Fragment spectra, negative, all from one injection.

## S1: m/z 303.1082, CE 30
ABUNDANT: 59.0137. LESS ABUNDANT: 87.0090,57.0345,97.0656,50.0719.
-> Ion formula probably C13H19O8-. The spectrum may be mixed. tR 8.5 min.

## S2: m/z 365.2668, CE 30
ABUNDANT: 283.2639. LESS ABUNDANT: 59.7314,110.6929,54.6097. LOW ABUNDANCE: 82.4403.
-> Ion formula probably C20H38NaO4-. Another ion of the same compound would help confirm this. tR 8.5 min.

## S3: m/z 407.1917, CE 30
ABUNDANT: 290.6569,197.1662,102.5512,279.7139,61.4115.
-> Ion formula probably C18H31O10-. This scan alone may not settle the call. Much of the strong signal is not assigned to this ion. tR 8.5 min.

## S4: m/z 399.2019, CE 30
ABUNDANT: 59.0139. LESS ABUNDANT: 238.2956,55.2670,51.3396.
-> Ion formula probably C20H31O8-. This scan alone may not settle the call. The spectrum may be mixed. tR 8.5 min.

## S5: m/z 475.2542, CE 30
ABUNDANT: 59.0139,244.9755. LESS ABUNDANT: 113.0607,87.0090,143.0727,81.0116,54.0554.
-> Ion formula probably C23H39O10-. This scan alone may not settle the call. The spectrum may be mixed. tR 8.5 min.

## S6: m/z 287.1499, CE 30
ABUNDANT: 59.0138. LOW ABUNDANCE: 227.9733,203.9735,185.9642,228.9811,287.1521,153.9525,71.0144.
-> Ion formula probably C14H23O6-. The spectrum may be mixed. tR 8.5 min.

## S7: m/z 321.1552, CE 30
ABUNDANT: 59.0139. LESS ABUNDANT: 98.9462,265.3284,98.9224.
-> Ion formula probably C14H25O8-. tR 8.5 min.

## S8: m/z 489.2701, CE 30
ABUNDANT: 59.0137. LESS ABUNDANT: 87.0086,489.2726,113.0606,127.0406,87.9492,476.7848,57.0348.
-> Ion formula probably C24H41O10-. This scan alone may not settle the call. The spectrum may be mixed. tR 8.5 min.

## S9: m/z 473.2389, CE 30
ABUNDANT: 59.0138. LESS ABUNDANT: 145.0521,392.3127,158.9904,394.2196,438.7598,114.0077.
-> Ion formula probably C23H37O10-. This scan alone may not settle the call. The spectrum may be mixed. tR 8.5 min.

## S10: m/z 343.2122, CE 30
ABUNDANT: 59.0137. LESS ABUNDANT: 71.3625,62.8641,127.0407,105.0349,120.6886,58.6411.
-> Ion formula C18H31O6-; adduct and structure open. The spectrum may be mixed. tR 8.5 min.

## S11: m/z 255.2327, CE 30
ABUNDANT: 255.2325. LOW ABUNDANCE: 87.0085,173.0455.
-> Ion formula probably C16H31O2-. This scan alone may not settle the call. tR 8.5 min.

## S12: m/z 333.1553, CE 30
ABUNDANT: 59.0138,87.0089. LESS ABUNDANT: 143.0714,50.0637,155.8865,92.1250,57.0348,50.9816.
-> Ion formula C15H25O8-; adduct and structure open. This scan alone may not settle the call. tR 8.5 min.

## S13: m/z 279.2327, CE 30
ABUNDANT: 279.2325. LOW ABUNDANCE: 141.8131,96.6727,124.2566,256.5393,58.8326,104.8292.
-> Ion formula C18H31O2-; adduct and structure open. May be an in-source fragment. tR 8.5 min.

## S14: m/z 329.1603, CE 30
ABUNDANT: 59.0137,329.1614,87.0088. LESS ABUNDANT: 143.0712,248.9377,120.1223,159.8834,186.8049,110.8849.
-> Ion formula probably C16H25O7-. This scan alone may not settle the call. The spectrum may be mixed. tR 8.5 min.

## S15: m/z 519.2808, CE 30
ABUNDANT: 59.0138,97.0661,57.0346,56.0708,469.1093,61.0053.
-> Ion formula probably C25H43O11-. This scan alone may not settle the call. The spectrum may be mixed. tR 8.5 min.

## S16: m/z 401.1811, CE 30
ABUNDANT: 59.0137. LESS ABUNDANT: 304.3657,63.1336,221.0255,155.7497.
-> Ion formula probably C19H29O9-. The spectrum may be mixed. tR 8.5 min.

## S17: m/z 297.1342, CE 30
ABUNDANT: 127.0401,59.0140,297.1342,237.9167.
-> Ion formula probably C15H21O6-. Another ion of the same compound would help confirm this. The spectrum may be mixed. tR 8.5 min.

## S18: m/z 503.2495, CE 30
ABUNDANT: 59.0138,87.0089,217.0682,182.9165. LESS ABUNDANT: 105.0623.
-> Ion formula probably C24H39O11-. Another ion of the same compound would help confirm this. The spectrum may be mixed. tR 8.5 min.

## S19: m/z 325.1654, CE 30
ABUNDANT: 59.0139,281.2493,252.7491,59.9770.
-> Ion formula C17H25O6-; adduct and structure open. Another ion of the same compound would help confirm this. The spectrum may be mixed. tR 8.5 min.

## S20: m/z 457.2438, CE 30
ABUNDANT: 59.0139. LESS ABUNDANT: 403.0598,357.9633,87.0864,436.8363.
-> Ion formula probably C23H37O9-. This scan alone may not settle the call. Much of the strong signal is not assigned to this ion. The spectrum may be mixed. tR 8.5 min.

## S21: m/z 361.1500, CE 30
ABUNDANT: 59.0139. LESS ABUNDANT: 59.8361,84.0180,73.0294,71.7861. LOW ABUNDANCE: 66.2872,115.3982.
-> Fragments: 73.0294 C3H5O2-, 59.0139 C2H3O2-. Ion formula C16H25O9-; adduct and structure open. The spectrum may be mixed. tR 8.5 min.

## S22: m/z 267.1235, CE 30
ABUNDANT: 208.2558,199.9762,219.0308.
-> Ion formula probably C14H19O5-. Another ion of the same compound would help confirm this. The spectrum may be mixed. tR 8.5 min.

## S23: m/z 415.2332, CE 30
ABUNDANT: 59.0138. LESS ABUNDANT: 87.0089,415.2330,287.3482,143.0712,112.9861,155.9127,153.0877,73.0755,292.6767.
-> Ion formula probably C21H35O8-. This scan alone may not settle the call. The spectrum may be mixed. tR 8.6 min.

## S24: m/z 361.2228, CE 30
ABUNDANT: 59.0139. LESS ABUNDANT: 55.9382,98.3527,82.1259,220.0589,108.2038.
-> Ion formula probably C18H33O7-. The spectrum may be mixed. tR 8.6 min.

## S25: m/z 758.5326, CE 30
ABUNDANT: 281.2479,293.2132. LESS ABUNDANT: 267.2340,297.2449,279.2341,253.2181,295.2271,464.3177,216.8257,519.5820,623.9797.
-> Peaks explained: 295.2271 C18H31O3-, 293.2132 C18H29O3-, 281.2479 C18H33O2-, 253.2181 C16H29O2-. Ion formula probably C41H77NO9P-. tR 8.6 min.

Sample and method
Organism: Caenorhabditis elegans
Acquired on: Thermo Orbitrap ID-X Tribrid
Study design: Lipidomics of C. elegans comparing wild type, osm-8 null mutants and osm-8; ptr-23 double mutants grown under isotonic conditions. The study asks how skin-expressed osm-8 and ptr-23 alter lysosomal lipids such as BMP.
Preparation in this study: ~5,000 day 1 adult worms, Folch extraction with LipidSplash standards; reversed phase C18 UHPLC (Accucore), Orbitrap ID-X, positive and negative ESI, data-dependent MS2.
Sample: genotype: osm-8(dr170) mutant; time: day 1 adult; method: negative mode lipidomics, C18; medium: NGM plates with OP50, 51 mM NaCl; material: whole worms (day 1 adults)
Title: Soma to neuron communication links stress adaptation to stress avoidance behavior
